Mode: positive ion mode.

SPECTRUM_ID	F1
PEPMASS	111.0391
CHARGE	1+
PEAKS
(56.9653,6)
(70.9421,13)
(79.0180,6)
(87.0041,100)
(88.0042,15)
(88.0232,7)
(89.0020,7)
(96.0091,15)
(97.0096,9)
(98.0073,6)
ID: Formula: undetermined. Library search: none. Eluted at 8.9 min.

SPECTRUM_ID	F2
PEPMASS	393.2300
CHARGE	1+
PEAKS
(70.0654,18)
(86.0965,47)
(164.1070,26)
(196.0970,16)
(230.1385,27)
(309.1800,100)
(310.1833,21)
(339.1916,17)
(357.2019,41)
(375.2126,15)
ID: By mass alone: 86.0965 C5H12N+, 70.0654 C4H8N+. Often a marker: 86.0965 (leucine or isoleucine immonium), 70.0654 (proline immonium); isomers are possible. Formula: undetermined. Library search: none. Eluted at 0.7 min.

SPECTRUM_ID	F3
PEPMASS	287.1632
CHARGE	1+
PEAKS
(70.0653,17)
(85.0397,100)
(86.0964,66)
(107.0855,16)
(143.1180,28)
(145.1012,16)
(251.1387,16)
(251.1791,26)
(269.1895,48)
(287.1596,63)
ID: By mass alone: 145.1012 C11H13+, 107.0855 C8H11+, 86.0964 C5H12N+, 85.0397 C3H5N2O+, 70.0653 C4H8N+. Often a marker: 86.0964 (leucine or isoleucine immonium), 70.0653 (proline immonium); isomers are possible. Formula: undetermined. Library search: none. Eluted at 2.2 min.

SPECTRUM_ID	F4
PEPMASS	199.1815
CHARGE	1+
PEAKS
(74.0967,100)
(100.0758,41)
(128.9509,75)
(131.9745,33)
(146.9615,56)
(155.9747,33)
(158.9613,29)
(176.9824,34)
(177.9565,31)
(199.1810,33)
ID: Likely formula C11H22N2O ([M+H]+, ion C11H23N2O+). Some main peaks are unassigned, so the spectrum may be mixed. Eluted at 9.0 min.

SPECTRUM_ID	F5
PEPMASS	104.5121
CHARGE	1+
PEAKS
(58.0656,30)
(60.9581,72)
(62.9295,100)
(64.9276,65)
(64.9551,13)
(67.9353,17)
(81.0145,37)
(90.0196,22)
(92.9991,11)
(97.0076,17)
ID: Formula: undetermined. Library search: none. Eluted at 7.9 min.

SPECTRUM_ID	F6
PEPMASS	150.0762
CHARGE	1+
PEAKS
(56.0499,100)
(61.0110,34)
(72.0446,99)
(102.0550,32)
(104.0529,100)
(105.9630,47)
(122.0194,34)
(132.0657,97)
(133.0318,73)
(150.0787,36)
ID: Likely formula C5H11NO4 ([M+H]+, ion C5H12NO4+). Some main peaks are unassigned, so the spectrum may be mixed. Eluted at 1.2 min.

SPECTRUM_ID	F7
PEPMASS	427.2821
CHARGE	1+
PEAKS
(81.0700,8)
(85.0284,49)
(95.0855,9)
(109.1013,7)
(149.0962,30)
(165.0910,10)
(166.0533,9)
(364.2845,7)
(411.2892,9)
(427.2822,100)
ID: Likely formula C25H40O4 ([M+Na]+, ion C25H40NaO4+). Another ion of the same compound would help confirm this. Estimated probability 0.87. Eluted at 5.3 min.
Assigned peaks: 427.2822 C25H40NaO4+ (precursor); 165.0910 C10H13O2+; 149.0962 C10H13O+; 109.1013 C8H13+; 95.0855 C7H11+; 85.0284 C4H5O2+; 81.0700 C6H9+

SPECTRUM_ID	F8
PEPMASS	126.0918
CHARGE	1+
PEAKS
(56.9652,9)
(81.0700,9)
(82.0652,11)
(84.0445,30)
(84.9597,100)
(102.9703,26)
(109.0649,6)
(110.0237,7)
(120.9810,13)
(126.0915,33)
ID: The ion is C7H12NO+. Some main peaks are unassigned, so the spectrum may be mixed. Eluted at 2.1 min.

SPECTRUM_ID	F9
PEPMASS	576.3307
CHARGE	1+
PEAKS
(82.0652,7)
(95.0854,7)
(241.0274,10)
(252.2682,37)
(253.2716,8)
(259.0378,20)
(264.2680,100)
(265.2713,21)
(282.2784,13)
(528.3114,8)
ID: Candidate ion formulas, none certain: C28H51NO9P+ (score 0.60, explains 85%); C35H46NO6+ (score 0.34, explains 85%). Top candidate: [M+H]+ of C28H50NO9P. Assuming C28H51NO9P+: peaks explained: 528.3114 C27H47NO7P+, 282.2784 C18H36NO+, 264.2680 C18H34N+, 252.2682 C17H34N+, 95.0854 C7H11+, 82.0652 C5H8N+. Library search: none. Eluted at 4.9 min.

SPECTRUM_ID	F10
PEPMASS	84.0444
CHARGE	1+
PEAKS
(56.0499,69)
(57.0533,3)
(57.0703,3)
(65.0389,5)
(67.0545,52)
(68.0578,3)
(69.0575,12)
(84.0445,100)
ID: Ion formula probably C4H6NO+. The call may need more than this one scan. Estimated probability 0.83. Eluted at 0.3 min.
Assigned peaks: 84.0445 C4H6NO+ (precursor); 56.0499 C3H6N+ (loss of CO)

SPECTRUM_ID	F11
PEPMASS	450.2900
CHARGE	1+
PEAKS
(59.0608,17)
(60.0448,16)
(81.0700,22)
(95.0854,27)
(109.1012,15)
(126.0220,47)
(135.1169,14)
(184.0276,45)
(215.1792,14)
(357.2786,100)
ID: By mass alone: 135.1169 C10H15+, 109.1012 C8H13+, 95.0854 C7H11+, 81.0700 C6H9+, 60.0448 C2H6NO+, 59.0608 C2H7N2+. Formula: undetermined. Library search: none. Eluted at 5.0 min.

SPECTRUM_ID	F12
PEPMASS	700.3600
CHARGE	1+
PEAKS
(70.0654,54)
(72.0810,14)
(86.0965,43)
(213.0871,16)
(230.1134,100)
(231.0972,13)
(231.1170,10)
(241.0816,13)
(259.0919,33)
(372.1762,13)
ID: By mass alone: 86.0965 C5H12N+, 72.0810 C4H10N+, 70.0654 C4H8N+. Often a marker: 86.0965 (leucine or isoleucine immonium), 70.0654 (proline immonium); isomers are possible. Formula: undetermined. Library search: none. Eluted at 1.9 min.

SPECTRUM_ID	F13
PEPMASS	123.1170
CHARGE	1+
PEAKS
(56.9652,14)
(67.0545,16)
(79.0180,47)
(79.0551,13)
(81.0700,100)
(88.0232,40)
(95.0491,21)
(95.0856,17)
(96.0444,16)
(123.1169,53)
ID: The ion is C9H15+. Eluted at 2.1 min.

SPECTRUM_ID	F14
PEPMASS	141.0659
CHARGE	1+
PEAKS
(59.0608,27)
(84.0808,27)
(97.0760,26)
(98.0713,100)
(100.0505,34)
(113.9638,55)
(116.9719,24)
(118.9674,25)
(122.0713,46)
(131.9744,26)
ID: Likely formula C6H8N2O2 ([M+H]+, ion C6H9N2O2+). Some main peaks are unassigned, so the spectrum may be mixed. Eluted at 6.6 min.

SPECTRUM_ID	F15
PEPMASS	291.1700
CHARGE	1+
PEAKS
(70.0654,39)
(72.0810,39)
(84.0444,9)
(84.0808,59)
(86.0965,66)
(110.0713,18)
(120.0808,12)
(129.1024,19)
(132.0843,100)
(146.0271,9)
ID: Ion formula probably C16H23N2O3+. The call may need more than this one scan. Estimated probability 0.68. Eluted at 1.9 min.
Assigned peaks: 129.1024 C6H13N2O+; 120.0808 C8H10N+; 86.0965 C5H12N+; 84.0808 C5H10N+; 84.0444 C4H6NO+; 72.0810 C4H10N+; 70.0654 C4H8N+

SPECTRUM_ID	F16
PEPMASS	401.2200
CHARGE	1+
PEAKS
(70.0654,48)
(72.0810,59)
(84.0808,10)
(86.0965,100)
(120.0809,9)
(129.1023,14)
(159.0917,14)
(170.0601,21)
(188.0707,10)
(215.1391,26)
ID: By mass alone: 120.0809 C8H10N+, 86.0965 C5H12N+, 84.0808 C5H10N+, 72.0810 C4H10N+, 70.0654 C4H8N+. Often a marker: 86.0965 (leucine or isoleucine immonium), 70.0654 (proline immonium); isomers are possible. Candidate ion formulas, none certain: C21H29N4O4+ (score 0.17, explains 93%); C18H33N4O4S+ (score 0.15, explains 93%). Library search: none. Eluted at 2.6 min.

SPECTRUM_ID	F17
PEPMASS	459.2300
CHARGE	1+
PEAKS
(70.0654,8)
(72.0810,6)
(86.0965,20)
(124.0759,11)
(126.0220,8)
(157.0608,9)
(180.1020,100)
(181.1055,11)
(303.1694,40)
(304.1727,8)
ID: By mass alone: 86.0965 C5H12N+, 72.0810 C4H10N+, 70.0654 C4H8N+. Often a marker: 86.0965 (leucine or isoleucine immonium); isomers are possible. Candidate ion formulas, none certain: C25H35N2O4S+ (score 0.14, explains 96%). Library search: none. Eluted at 2.9 min.

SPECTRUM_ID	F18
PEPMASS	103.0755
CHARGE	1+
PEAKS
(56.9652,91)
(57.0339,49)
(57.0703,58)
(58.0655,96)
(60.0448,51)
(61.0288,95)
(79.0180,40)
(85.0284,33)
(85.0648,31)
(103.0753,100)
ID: Likely formula C5H10O2 ([M+H]+, ion C5H11O2+). Eluted at 2.2 min.

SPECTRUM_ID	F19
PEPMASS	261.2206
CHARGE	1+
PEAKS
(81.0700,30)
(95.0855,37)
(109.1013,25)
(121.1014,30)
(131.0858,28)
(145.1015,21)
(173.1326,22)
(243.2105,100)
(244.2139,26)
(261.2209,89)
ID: Tentatively the lipid FA 18:3 (C18H30O2, [M+H-H2O]+). Estimated probability 0.56. Eluted at 5.3 min.
Assigned peaks: 261.2209 C18H29O+ (precursor); 243.2105 C18H27+ (loss of H2O); 173.1326 C13H17+ (loss of C5H12O); 145.1015 C11H13+; 131.0858 C10H11+; 121.1014 C9H13+; 109.1013 C8H13+; 95.0855 C7H11+; 81.0700 C6H9+

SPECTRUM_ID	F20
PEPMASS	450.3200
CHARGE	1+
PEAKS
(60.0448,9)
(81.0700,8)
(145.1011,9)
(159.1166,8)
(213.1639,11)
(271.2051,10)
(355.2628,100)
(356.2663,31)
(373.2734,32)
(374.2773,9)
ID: Ion formula probably C26H44NO5+. Estimated probability 0.50. Eluted at 3.7 min.
Assigned peaks: 373.2734 C24H37O3+ (loss of C2H7NO2); 355.2628 C24H35O2+ (loss of C2H9NO3); 271.2051 C19H27O+; 213.1639 C16H21+; 159.1166 C12H15+; 145.1011 C11H13+; 81.0700 C6H9+

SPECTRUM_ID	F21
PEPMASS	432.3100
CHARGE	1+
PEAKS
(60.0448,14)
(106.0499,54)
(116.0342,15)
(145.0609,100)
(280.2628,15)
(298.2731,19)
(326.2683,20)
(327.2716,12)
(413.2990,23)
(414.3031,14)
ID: By mass alone: 116.0342 C4H6NO3+, 106.0499 C3H8NO3+, 60.0448 C2H6NO+. Formula: undetermined. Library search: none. Eluted at 5.2 min.

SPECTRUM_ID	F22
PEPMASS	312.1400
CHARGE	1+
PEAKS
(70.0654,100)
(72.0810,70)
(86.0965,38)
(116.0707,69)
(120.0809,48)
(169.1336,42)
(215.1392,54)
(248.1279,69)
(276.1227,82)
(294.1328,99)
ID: Likely glutamic acid, NC(CCC(=O)O)C(=O)O (C5H9NO4, [2M+NH4]+). Class: Carboxylic acids and derivatives. Another ion of the same compound would help confirm this. Estimated probability 0.85. Eluted at 1.0 min.
Assigned peaks: 169.1336 C9H17N2O+; 120.0809 C8H10N+; 116.0707 C5H10NO2+; 86.0965 C5H12N+; 72.0810 C4H10N+; 70.0654 C4H8N+

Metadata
Source: Mus musculus
Acquired on: Q Exactive
Material: feces
Health: healthy
Method: RPLC positive mode Q Exactive
Genotype: Ldlr knockout
Time: age 14.5 weeks
Treatment: air (control)
Medium: high-fat diet
Study: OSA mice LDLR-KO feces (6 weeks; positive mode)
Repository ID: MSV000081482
